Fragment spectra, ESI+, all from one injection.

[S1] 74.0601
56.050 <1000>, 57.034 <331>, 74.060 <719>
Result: Ion C3H8NO+, likely [M+H]+ of C3H7NO; structure open. Estimated probability 0.97. The spectrum may be mixed. Retention 8.3 min. CE 57.
Peaks: 74.060 precursor; 57.034 C3H5O+ (loss of NH3); 56.050 C3H6N+ (loss of H2O)
Possible structures for C3H7NO [M+H]+ (probability): Aminoacetone, CC(=O)CN: 0.22; Propanamide, CCC(N)=O: 0.04; 3-Aminopropanal, NCCC=O: 0.03; none of these: 0.71

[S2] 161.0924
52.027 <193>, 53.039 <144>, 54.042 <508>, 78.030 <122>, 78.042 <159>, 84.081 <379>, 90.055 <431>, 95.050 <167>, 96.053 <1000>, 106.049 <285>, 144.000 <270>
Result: Tentative composition C6H13N2O3+. Retention 8.3 min. CE 57.

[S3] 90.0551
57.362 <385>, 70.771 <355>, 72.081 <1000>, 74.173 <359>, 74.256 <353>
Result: The ion is C3H8NO2+. A better scan would help confirm this. Some main peaks are unassigned, so the spectrum may be mixed. Retention 8.2 min. CE 57.

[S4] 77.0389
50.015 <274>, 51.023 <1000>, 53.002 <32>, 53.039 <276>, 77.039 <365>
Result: The ion is C6H5+. May be an in-source fragment. Estimated probability 0.91. Retention 8.2 min. CE 57.
Peaks: 77.039 precursor; 51.023 C4H3+ (loss of C2H2); 50.015 C4H2+•

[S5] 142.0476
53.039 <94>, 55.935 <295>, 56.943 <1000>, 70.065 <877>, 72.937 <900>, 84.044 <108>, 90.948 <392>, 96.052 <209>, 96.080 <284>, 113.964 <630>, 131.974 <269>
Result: Tentative composition C4H9NNaO3+. Some main peaks are unassigned, so the spectrum may be mixed. Retention 8.2 min. CE 57.

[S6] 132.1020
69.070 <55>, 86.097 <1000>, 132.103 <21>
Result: Ion C6H14NO2+, likely [M+H]+ of C6H13NO2; structure open. Class: Carboxylic acids and derivatives. Estimated probability 0.77. Retention 8.2 min. CE 57.
Peaks: 132.103 precursor; 86.097 C5H12N+ (loss of CH2O2); 69.070 C5H9+ (loss of CH5NO2)
Possible structures for C6H13NO2 [M+H]+ (probability): Leucine, CC(C)CC(N)C(=O)O: 0.32; Isoleucine, CCC(C)C(N)C(=O)O: 0.09; none of these: 0.59

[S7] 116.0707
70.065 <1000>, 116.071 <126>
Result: Ion C5H10NO2+, likely [M+H]+ of C5H9NO2; structure open. A better scan would help confirm this. Estimated probability 0.71. Retention 8.2 min. CE 57.
Peaks: 116.071 precursor; 70.065 C4H8N+ (loss of CH2O2)
Possible structures for C5H9NO2 [M+H]+ (probability): Proline, O=C(O)C1CCCN1: 0.31; none of these: 0.69

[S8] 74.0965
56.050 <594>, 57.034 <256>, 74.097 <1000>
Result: The ion is C4H12N+. A better scan would help confirm this. The spectrum may be mixed. Retention 8.2 min. CE 57.

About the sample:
Species named by the depositors: Eggerthella lenta
MS platform: Thermo Q Exactive HF hybrid Orbitrap
This injection: arg group: R; chromatography: HILIC; ACQUITY UPLC BEH Amide (150 x 2.1mm,1.7um); time: 44; strain: c; sample: R_c_TP3i_3; material: Bacterial culture supernatant
Title: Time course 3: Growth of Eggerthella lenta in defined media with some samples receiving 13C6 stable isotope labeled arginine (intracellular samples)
